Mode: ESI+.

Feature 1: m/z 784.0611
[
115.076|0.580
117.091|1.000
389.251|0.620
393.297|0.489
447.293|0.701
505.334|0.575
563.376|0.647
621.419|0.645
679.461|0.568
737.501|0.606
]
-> By mass alone: 117.091 C6H13O2+, 115.076 C6H11O2+. Observed at 4941 s.

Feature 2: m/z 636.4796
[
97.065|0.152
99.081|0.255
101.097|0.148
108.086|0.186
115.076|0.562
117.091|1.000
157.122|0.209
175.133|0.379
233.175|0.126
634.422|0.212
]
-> By mass alone: 117.091 C6H13O2+, 115.076 C6H11O2+, 101.097 C6H13O+, 99.081 C6H11O+, 97.065 C6H9O+. Observed at 4942 s.

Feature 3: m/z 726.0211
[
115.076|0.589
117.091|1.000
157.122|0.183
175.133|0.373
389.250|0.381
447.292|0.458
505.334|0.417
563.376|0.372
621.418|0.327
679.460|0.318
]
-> By mass alone: 117.091 C6H13O2+, 115.076 C6H11O2+. Observed at 4946 s.

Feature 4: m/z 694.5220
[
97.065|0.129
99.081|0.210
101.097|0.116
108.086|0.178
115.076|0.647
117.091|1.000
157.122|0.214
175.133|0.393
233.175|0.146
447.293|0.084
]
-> By mass alone: 117.091 C6H13O2+, 115.076 C6H11O2+, 101.097 C6H13O+, 99.081 C6H11O+, 97.065 C6H9O+. Observed at 4947 s.

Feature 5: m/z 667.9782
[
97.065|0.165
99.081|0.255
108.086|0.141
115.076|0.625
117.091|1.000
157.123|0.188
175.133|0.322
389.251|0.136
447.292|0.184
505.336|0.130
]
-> By mass alone: 117.091 C6H13O2+, 115.076 C6H11O2+, 99.081 C6H11O+, 97.065 C6H9O+. Observed at 4947 s.

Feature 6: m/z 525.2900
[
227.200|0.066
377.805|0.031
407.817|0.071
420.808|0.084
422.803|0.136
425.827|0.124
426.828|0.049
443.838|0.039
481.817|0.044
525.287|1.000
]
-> Not annotated. Observed at 4948 s.

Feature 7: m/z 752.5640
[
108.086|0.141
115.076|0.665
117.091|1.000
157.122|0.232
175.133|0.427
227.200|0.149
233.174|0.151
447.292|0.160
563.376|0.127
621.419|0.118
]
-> By mass alone: 117.091 C6H13O2+, 115.076 C6H11O2+. Observed at 4948 s.

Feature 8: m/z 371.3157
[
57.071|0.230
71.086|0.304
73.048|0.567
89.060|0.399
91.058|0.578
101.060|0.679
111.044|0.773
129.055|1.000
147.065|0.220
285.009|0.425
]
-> By mass alone: 111.044 C6H7O2+, 101.060 C5H9O2+, 89.060 C4H9O2+, 71.086 C5H11+, 57.071 C4H9+. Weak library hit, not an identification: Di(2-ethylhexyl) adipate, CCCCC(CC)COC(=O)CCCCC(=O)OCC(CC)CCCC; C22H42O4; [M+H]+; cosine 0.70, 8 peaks. Observed at 4948 s.

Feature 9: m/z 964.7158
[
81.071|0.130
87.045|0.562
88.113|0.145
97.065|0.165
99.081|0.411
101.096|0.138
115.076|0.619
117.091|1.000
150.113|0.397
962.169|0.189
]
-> By mass alone: 117.091 C6H13O2+, 115.076 C6H11O2+, 101.096 C6H13O+, 99.081 C6H11O+, 97.065 C6H9O+, 88.113 C5H14N+, 87.045 C4H7O2+, 81.071 C6H9+. Observed at 4949 s.

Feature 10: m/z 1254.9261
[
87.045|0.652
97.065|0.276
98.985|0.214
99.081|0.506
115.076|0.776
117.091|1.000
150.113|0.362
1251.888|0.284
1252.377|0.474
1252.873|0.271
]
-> By mass alone: 117.091 C6H13O2+, 115.076 C6H11O2+, 99.081 C6H11O+, 97.065 C6H9O+, 87.045 C4H7O2+. Observed at 4950 s.

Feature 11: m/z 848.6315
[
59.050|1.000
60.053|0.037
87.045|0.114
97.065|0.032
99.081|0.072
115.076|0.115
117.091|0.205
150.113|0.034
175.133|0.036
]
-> By mass alone: 117.091 C6H13O2+, 115.076 C6H11O2+, 99.081 C6H11O+, 87.045 C4H7O2+, 59.050 C3H7O+. Observed at 4950 s.

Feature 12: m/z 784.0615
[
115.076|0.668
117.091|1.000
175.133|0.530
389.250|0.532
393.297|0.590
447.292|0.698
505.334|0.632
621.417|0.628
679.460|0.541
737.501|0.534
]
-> By mass alone: 117.091 C6H13O2+, 115.076 C6H11O2+. Observed at 4952 s.

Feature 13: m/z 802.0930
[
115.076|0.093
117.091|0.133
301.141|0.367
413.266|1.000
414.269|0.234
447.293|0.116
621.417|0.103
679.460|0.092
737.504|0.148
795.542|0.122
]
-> By mass alone: 117.091 C6H13O2+, 115.076 C6H11O2+. Observed at 4953 s.

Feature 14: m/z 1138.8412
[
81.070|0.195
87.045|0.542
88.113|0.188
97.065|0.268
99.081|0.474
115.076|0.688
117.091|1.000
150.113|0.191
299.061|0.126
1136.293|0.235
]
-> By mass alone: 150.113 C6H16NO3+, 117.091 C6H13O2+, 115.076 C6H11O2+, 99.081 C6H11O+, 97.065 C6H9O+, 88.113 C5H14N+, 87.045 C4H7O2+, 81.070 C6H9+. Observed at 4954 s.

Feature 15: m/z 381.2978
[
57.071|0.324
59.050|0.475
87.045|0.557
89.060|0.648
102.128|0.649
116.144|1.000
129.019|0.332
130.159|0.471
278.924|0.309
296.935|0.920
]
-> By mass alone: 116.144 C7H18N+, 102.128 C6H16N+, 89.060 C4H9O2+, 87.045 C4H7O2+, 59.050 C3H7O+, 57.071 C4H9+. Observed at 4955 s.

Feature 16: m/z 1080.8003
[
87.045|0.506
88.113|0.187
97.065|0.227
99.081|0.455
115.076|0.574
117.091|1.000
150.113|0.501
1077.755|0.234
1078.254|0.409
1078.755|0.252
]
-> By mass alone: 117.091 C6H13O2+, 115.076 C6H11O2+, 99.081 C6H11O+, 97.065 C6H9O+, 88.113 C5H14N+, 87.045 C4H7O2+. Observed at 4958 s.

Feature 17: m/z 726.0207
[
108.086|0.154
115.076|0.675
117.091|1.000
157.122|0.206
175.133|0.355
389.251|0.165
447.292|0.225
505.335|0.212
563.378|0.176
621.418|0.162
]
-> By mass alone: 117.091 C6H13O2+, 115.076 C6H11O2+. Observed at 4958 s.

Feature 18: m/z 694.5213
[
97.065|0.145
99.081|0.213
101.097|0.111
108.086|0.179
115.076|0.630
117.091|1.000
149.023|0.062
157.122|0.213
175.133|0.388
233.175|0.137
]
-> By mass alone: 117.091 C6H13O2+, 115.076 C6H11O2+, 101.097 C6H13O+, 99.081 C6H11O+, 97.065 C6H9O+. Observed at 4958 s.

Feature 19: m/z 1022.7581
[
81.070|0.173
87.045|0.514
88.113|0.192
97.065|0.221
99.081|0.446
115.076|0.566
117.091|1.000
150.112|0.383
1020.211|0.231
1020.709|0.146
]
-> By mass alone: 117.091 C6H13O2+, 115.076 C6H11O2+, 99.081 C6H11O+, 97.065 C6H9O+, 88.113 C5H14N+, 87.045 C4H7O2+, 81.070 C6H9+. Observed at 4959 s.

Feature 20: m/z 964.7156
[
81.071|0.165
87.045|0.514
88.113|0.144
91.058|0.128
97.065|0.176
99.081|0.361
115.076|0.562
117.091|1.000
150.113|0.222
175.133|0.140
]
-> By mass alone: 117.091 C6H13O2+, 115.076 C6H11O2+, 99.081 C6H11O+, 97.065 C6H9O+, 88.113 C5H14N+, 87.045 C4H7O2+, 81.071 C6H9+. Observed at 4960 s.

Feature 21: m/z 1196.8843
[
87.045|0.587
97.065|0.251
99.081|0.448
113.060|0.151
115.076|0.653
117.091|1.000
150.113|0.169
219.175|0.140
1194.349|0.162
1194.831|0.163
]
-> By mass alone: 117.091 C6H13O2+, 115.076 C6H11O2+, 113.060 C6H9O2+, 99.081 C6H11O+, 97.065 C6H9O+, 87.045 C4H7O2+. Observed at 4960 s.

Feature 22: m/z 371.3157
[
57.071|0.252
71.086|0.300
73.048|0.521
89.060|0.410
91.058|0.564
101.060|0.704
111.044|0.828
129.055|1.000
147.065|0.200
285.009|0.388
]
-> By mass alone: 111.044 C6H7O2+, 101.060 C5H9O2+, 89.060 C4H9O2+, 71.086 C5H11+, 57.071 C4H9+. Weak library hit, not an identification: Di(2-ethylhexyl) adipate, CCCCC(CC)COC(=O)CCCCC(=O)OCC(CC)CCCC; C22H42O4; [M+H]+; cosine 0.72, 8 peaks. Observed at 4960 s.

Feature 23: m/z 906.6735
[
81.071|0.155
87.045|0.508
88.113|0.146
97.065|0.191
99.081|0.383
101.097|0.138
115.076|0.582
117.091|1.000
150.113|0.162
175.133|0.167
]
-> By mass alone: 117.091 C6H13O2+, 115.076 C6H11O2+, 101.097 C6H13O+, 99.081 C6H11O+, 97.065 C6H9O+, 88.113 C5H14N+, 87.045 C4H7O2+, 81.071 C6H9+. Observed at 4961 s.

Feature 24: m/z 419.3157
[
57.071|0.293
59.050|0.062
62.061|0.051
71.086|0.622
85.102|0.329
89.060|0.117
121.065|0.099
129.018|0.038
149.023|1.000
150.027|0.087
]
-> By mass alone: 121.065 C8H9O+, 89.060 C4H9O2+, 85.102 C6H13+, 71.086 C5H11+, 62.061 C2H8NO+, 59.050 C3H7O+, 57.071 C4H9+. Observed at 4961 s.

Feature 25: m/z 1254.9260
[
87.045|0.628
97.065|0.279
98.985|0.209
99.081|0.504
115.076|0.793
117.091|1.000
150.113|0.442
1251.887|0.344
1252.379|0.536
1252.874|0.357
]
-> By mass alone: 117.091 C6H13O2+, 115.076 C6H11O2+, 99.081 C6H11O+, 97.065 C6H9O+, 87.045 C4H7O2+. Observed at 4961 s.

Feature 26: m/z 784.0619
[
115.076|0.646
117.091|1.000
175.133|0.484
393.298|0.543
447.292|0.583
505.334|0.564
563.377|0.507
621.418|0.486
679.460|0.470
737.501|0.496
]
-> By mass alone: 117.091 C6H13O2+, 115.076 C6H11O2+. Observed at 4965 s.

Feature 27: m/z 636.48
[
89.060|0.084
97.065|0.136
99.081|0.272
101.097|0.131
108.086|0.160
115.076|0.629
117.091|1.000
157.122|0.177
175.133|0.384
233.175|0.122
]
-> By mass alone: 117.091 C6H13O2+, 115.076 C6H11O2+, 101.097 C6H13O+, 99.081 C6H11O+, 97.065 C6H9O+, 89.060 C4H9O2+. Observed at 4965 s.

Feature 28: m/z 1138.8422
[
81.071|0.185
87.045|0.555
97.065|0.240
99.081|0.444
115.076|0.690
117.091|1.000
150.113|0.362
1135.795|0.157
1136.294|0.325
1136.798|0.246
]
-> By mass alone: 117.091 C6H13O2+, 115.076 C6H11O2+, 99.081 C6H11O+, 97.065 C6H9O+, 87.045 C4H7O2+, 81.071 C6H9+. Observed at 4968 s.

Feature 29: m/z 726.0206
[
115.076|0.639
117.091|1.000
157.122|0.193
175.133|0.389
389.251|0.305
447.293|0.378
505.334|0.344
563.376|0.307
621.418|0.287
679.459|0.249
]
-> By mass alone: 117.091 C6H13O2+, 115.076 C6H11O2+. Observed at 4969 s.

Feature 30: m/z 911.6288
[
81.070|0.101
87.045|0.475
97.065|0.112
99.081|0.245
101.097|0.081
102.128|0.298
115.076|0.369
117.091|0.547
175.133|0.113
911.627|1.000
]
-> By mass alone: 117.091 C6H13O2+, 115.076 C6H11O2+, 102.128 C6H16N+, 101.097 C6H13O+, 99.081 C6H11O+, 97.065 C6H9O+, 87.045 C4H7O2+, 81.070 C6H9+. Observed at 4969 s.

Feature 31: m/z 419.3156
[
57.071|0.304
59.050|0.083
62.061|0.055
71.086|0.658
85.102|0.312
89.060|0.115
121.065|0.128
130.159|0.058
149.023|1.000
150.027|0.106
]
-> By mass alone: 130.159 C8H20N+, 121.065 C8H9O+, 89.060 C4H9O2+, 85.102 C6H13+, 71.086 C5H11+, 62.061 C2H8NO+, 59.050 C3H7O+, 57.071 C4H9+. Observed at 4972 s.

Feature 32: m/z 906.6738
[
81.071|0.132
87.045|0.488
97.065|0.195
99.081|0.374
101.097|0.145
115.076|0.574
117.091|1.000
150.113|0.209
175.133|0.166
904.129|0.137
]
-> By mass alone: 117.091 C6H13O2+, 115.076 C6H11O2+, 101.097 C6H13O+, 99.081 C6H11O+, 97.065 C6H9O+, 87.045 C4H7O2+, 81.071 C6H9+. Observed at 4973 s.

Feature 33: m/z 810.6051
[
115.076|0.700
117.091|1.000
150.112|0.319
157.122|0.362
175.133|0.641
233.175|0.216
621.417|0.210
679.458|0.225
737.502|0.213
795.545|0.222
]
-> By mass alone: 117.091 C6H13O2+, 115.076 C6H11O2+. Observed at 4975 s.

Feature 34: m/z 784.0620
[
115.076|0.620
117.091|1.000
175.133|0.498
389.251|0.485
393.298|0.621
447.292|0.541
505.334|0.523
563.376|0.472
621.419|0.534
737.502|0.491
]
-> By mass alone: 117.091 C6H13O2+, 115.076 C6H11O2+. Observed at 4976 s.

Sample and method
Organism: Theonella swinhoei
Instrument: Q Exactive
Preparation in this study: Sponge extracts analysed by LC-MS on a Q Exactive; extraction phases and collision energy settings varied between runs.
Study: Theonella swinhoei (white chemotype)
Accession: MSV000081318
